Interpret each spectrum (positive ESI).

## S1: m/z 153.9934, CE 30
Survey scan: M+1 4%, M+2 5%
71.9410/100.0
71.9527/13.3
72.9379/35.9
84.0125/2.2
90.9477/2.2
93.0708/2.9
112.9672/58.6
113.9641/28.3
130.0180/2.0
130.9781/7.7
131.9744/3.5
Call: Likely inorganic or metal-containing ion. (p = 0.80). It comes off at 487 s.

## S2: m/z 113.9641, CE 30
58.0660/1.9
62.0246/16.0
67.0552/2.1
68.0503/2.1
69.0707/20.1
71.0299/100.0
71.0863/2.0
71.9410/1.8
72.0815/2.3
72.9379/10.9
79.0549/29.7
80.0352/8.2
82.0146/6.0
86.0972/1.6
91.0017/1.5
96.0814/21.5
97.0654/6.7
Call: Unassigned. The spectrum may be mixed. It comes off at 487 s.

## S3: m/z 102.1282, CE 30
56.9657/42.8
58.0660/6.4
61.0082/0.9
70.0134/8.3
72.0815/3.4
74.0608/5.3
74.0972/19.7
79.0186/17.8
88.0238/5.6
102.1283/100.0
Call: Tentative composition C6H16N+. The call may need more than this one scan. The spectrum may be mixed. It comes off at 487 s.

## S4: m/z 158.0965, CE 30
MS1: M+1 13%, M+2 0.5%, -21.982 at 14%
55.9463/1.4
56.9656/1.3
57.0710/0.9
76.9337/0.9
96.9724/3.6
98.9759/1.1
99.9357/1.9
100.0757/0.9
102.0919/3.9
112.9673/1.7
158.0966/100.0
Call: Tentative composition C11H12N+. Possibly formed in the source. It comes off at 488 s.

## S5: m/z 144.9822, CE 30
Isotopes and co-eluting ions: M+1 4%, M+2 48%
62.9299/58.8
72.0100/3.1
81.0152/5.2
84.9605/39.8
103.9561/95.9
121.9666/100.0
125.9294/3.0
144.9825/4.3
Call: Likely inorganic or metal-containing ion. (p = 0.80). It comes off at 488 s.

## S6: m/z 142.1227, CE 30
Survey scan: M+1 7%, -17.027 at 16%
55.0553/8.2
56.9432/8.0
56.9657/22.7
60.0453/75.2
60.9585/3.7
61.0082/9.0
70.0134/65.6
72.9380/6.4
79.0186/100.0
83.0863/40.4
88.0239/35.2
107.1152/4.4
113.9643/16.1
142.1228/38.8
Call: Ion formula C8H16NO+; adduct and structure open. Much of the strong signal is not assigned to this ion. It comes off at 488 s.

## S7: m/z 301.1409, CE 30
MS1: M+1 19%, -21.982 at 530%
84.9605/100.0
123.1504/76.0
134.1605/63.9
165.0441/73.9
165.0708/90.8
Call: Ion formula C16H22NaO4+; adduct and structure open. Another ion of the same compound would help confirm this. Much of the strong signal is not assigned to this ion. It comes off at 488 s.

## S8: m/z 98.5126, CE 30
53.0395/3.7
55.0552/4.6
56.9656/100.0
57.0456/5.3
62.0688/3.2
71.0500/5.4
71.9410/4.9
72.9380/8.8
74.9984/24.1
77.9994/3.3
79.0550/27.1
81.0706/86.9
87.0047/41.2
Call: Unassigned. The spectrum may be mixed. It comes off at 488 s.

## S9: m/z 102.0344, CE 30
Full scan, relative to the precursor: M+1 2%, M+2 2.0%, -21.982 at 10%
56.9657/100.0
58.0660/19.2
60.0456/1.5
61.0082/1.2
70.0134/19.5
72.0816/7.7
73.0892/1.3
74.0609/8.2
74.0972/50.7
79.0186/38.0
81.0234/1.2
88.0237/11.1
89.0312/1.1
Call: Unassigned. It comes off at 489 s.

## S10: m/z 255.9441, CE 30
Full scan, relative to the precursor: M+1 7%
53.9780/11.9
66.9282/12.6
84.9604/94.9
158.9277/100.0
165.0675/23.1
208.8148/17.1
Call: Likely inorganic or metal-containing ion. (p = 0.80). It comes off at 489 s.

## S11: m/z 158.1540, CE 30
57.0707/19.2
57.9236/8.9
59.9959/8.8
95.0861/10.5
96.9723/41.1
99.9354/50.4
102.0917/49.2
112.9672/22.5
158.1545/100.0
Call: Likely formula C9H19NO ([M+H]+, ion C9H20NO+). The spectrum may be mixed. It comes off at 490 s.

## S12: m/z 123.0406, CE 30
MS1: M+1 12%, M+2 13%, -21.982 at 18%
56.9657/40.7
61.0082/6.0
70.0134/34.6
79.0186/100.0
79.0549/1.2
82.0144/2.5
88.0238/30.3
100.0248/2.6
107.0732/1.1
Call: Reads as magnesium adduct ion (MgC4H7N2O+). (p = 0.75). It comes off at 490 s.

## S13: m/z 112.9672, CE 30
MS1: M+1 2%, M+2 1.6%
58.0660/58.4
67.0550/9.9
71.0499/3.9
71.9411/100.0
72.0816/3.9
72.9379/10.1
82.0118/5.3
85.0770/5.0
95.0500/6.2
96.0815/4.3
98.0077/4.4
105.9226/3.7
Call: Not annotated. It comes off at 490 s.

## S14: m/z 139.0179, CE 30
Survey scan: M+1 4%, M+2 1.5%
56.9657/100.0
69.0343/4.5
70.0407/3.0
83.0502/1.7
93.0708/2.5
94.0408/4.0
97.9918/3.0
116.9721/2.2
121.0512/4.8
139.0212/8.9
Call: Reads as calcium adduct ion (CaC4H7N2O+). (p = 0.92). It comes off at 491 s.

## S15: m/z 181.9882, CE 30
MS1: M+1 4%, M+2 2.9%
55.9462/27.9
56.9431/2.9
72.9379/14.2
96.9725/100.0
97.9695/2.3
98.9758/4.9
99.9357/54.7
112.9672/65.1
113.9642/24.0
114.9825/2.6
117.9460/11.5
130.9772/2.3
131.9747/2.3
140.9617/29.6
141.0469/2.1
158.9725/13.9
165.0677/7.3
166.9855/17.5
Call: Likely inorganic or metal-containing ion. (p = 0.80). It comes off at 491 s.

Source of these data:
Mass spectrometer: Thermo Q Exactive Orbitrap
Run type: pooled QC
Method: positive mode, reversed phase
This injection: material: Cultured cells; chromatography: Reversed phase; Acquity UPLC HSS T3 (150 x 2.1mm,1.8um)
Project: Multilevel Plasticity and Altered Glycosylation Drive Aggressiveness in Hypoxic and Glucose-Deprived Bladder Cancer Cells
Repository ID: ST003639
